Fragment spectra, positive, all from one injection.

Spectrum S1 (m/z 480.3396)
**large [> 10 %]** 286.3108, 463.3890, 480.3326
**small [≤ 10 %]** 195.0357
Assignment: Candidate ion formulas, none certain: C24H51NO6P+ (score 0.16, explains 49%). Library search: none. It comes off at 225 s.

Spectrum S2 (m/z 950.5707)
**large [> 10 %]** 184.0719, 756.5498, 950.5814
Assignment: The ion is C49H86NNaO13P+. This ion alone may not settle the call. It comes off at 356 s.

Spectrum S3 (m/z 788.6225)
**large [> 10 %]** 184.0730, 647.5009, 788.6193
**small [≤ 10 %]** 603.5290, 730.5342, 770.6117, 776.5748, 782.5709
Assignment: Best ion formula, uncertain: C44H88N2O7P+. The selected precursor is its M+1 isotope peak. Estimated probability 0.51. It comes off at 361 s.

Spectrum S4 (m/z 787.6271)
**large [> 10 %]** 184.0728 [C5H15NO4P+], 727.5612 [C42H80O7P+ (loss of C2H8N2)], 729.5878
**small [≤ 10 %]** 668.4921
Assignment: Likely the lipid SM 39:2;O3 (C44H87N2O7P, [M+H]+). Estimated probability 0.72. It comes off at 370 s.

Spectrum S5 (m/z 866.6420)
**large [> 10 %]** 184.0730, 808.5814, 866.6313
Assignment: Best ion formula, uncertain: C42H92NO16+. This ion alone may not settle the call. It comes off at 392 s.

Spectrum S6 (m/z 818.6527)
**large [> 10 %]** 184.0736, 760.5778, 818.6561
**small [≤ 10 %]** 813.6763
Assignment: Best ion formula, uncertain: C46H91NO8P+. The selected precursor is its M+2 isotope peak. It comes off at 468 s.

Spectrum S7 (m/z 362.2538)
**large [> 10 %]** 76.0443, 214.1424 [C11H20NO3+], 233.1903 [C16H25O+], 251.1951, 308.2233 [C18H30NO3+ (loss of 3 H2O)], 326.2325 [C18H32NO4+ (loss of 2 H2O)], 327.2461, 344.2395
**small [≤ 10 %]** 81.0738, 95.0874 [C7H11+], 131.0912, 280.2299 [C17H30NO2+ (loss of CH6O4)], 297.2782
Assignment: Likely formula C18H35NO6 ([M+H]+, ion C18H36NO6+). This scan alone may not settle the call. Estimated probability 0.83. It comes off at 469 s.
Candidates for C18H35NO6 [M+H]+, with the chance of each: O=C(O)CNC(=O)CCCCCCCC(O)C(O)CCCCCCO (in silico): 0.14; not listed: 0.86

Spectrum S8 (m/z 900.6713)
**large [> 10 %]** 253.0872 [C16H13O3+], 841.6052 [C49H87NaO7P+ (loss of C3H9N)], 900.6765 [precursor]
**small [≤ 10 %]** 59.0634, 195.0355, 695.6302, 706.6781, 717.6136
Assignment: Likely formula C52H96NO7P ([M+Na]+, ion C52H96NNaO7P+). Likely class: Glycerophospholipids. Estimated probability 0.74. It comes off at 517 s.

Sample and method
Organism or sample type: Homo sapiens
Treatment: aromatase inhibitor therapy
Material: serum
Clinical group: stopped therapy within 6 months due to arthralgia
Time: 3 months
Method: positive mode
Dataset: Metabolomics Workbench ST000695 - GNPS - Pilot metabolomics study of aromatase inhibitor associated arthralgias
